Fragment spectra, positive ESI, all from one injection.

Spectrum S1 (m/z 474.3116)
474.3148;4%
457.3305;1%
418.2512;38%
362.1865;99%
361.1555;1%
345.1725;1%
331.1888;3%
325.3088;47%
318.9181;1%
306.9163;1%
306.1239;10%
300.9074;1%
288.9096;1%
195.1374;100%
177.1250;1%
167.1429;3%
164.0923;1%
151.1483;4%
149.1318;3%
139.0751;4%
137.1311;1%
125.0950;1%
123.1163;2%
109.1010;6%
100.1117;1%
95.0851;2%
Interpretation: Losses from the precursor: C4H8 to 418.2512. Small ions: 109.1010 C8H13+. Ranked ion formulas (unconfirmed): C28H45NO3P+ (85% of fragment height). Elutes at 31.7 min.

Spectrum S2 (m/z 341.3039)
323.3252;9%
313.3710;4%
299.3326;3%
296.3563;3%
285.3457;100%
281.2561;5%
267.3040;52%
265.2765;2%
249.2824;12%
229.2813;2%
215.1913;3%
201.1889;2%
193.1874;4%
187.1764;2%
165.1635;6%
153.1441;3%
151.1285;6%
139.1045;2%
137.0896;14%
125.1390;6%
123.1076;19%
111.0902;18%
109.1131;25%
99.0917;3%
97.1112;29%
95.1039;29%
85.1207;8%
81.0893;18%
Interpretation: The ion is C21H41O3+. This scan alone may not settle the call. Much of the strong signal is not assigned to this ion. Elutes at 32.6 min.

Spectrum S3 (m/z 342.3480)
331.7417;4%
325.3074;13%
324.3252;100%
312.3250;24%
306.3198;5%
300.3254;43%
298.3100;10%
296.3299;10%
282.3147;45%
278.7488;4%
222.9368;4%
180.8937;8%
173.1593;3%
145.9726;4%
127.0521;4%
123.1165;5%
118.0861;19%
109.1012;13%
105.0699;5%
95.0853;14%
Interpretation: Small ions: 123.1165 C9H15+, 118.0861 C5H12NO2+, 109.1012 C8H13+, 95.0853 C7H11+. Elutes at 31.1 min.

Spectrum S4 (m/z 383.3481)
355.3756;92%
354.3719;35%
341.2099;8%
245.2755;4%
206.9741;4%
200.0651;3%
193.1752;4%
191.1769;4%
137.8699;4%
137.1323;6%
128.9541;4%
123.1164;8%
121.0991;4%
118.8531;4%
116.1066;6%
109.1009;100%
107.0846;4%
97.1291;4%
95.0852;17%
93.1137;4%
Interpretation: Small ions: 137.1323 C10H17+, 123.1164 C9H15+, 109.1009 C8H13+, 95.0852 C7H11+. Elutes at 31.9 min.

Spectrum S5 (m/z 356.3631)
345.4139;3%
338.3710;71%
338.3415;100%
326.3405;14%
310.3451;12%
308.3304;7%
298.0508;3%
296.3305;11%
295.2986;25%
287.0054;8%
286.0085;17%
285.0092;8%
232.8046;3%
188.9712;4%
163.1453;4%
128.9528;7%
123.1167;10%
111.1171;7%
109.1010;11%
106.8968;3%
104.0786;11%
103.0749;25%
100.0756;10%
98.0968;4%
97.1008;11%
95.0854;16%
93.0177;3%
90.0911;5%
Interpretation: Small ions: 123.1167 C9H15+, 111.1171 C8H15+, 109.1010 C8H13+, 100.0756 C5H10NO+, 97.1008 C7H13+, 95.0854 C7H11+. Elutes at 32.2 min.

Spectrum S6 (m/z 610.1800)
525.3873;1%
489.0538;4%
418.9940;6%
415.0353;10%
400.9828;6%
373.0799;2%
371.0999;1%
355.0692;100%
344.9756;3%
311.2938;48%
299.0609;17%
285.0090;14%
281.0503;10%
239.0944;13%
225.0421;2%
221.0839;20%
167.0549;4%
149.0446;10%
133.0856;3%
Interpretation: Likely siloxane background ion. Estimated probability 0.95. Elutes at 31.3 min.

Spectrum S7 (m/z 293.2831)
276.1280;4%
275.2724;100% (C20H35+)
257.2310;3%
250.1946;5%
236.2142;9%
234.1237;1%
233.2389;4%
221.1401;10%
217.2079;2%
211.2178;2%
209.2115;1%
205.1982;3%
196.1764;3%
181.1463;1%
178.2027;2%
169.2022;2%
165.1441;3%
164.1303;3%
155.1806;1%
153.1154;2%
151.1730;4%
149.1511;6%
139.1168;1%
125.1412;5%
121.1152;3%
109.1232;7%
99.0750;2%
95.1313;5%
Interpretation: Tentative composition C20H37O+. Estimated probability 0.80. Elutes at 32.1 min.

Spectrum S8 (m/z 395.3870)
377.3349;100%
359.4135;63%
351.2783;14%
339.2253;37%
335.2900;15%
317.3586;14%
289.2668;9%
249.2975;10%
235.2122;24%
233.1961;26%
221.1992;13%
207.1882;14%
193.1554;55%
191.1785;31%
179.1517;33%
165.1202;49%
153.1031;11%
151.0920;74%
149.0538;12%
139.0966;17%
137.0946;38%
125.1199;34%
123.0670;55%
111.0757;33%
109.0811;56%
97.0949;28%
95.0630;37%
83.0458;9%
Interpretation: The ion is C26H51O2+. This scan alone may not settle the call. Much of the strong signal is not assigned to this ion. Elutes at 32.3 min.

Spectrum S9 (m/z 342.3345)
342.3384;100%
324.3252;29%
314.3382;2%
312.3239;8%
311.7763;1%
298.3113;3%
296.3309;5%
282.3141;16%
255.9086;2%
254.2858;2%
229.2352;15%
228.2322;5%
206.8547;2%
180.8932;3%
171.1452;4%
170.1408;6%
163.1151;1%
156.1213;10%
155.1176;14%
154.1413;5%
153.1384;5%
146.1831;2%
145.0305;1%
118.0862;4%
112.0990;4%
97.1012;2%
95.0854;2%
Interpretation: Losses from the precursor: H2O to 324.3252, CH2O to 312.3239, CH2O2 to 296.3309, C2H4O2 to 282.3141. Small ions: 118.0862 C5H12NO2+, 97.1012 C7H13+, 95.0854 C7H11+. Elutes at 32.1 min.

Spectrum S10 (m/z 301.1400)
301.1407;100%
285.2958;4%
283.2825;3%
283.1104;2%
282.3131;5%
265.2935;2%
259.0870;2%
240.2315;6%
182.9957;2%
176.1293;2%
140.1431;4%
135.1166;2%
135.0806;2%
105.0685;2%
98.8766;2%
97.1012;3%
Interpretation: Small ions: 140.1431 C9H18N+, 135.1166 C10H15+, 135.0806 C9H11O+, 97.1012 C7H13+. Elutes at 31.1 min.

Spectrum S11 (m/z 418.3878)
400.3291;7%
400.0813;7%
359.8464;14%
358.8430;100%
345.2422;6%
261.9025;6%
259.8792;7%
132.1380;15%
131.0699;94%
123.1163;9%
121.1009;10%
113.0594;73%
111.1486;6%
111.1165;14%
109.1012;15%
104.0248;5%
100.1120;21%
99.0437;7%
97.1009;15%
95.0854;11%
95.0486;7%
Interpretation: Small ions: 132.1380 C7H18NO+, 123.1163 C9H15+, 121.1009 C9H13+, 111.1165 C8H15+, 109.1012 C8H13+, 100.1120 C6H14N+, 97.1009 C7H13+, 95.0854 C7H11+. Elutes at 32.3 min.

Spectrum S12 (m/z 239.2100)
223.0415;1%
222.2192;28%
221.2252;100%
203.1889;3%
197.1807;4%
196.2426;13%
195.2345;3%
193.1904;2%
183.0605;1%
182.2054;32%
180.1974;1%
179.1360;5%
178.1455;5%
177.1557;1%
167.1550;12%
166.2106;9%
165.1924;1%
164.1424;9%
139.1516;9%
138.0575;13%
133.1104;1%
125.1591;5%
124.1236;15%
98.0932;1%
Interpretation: The ion is C14H27N2O+. This scan alone may not settle the call. Much of the strong signal is not assigned to this ion. Elutes at 32.9 min.

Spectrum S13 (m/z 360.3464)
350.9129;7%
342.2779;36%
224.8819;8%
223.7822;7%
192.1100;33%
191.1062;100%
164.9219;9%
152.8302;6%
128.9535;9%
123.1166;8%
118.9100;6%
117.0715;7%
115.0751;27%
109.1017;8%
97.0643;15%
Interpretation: Small ions: 123.1166 C9H15+, 109.1017 C8H13+. Elutes at 30.8 min.

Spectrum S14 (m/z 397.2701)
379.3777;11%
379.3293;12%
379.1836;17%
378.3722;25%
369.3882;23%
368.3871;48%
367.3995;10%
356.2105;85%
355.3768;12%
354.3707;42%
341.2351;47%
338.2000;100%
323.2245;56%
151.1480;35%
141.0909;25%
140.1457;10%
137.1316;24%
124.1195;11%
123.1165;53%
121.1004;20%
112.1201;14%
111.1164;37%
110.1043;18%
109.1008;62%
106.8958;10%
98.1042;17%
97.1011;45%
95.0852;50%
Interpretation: Small ions: 151.1480 C11H19+, 141.0909 C8H13O2+, 137.1316 C10H17+, 123.1165 C9H15+, 121.1004 C9H13+, 111.1164 C8H15+, 109.1008 C8H13+, 97.1011 C7H13+, 95.0852 C7H11+. Elutes at 32.7 min.

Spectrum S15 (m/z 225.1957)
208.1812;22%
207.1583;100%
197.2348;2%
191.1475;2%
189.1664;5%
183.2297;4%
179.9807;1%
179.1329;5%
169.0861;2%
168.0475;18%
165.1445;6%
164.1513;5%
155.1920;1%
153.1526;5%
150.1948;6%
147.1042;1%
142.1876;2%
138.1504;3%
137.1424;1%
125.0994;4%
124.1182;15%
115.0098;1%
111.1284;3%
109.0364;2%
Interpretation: The ion is C13H25N2O+. This scan alone may not settle the call. Much of the strong signal is not assigned to this ion. Elutes at 31.7 min.

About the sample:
Sample origin: Homo sapiens
MS platform: LTQ Orbitrap Velos
Method: lipidomics, positive mode, LTQ Orbitrap Velos, HSS T3 column
Time: 48 h
Material: primary human airway epithelial cells
Extract: MPLEx chloroform/methanol, organic phase
Treatment: mock infection
Data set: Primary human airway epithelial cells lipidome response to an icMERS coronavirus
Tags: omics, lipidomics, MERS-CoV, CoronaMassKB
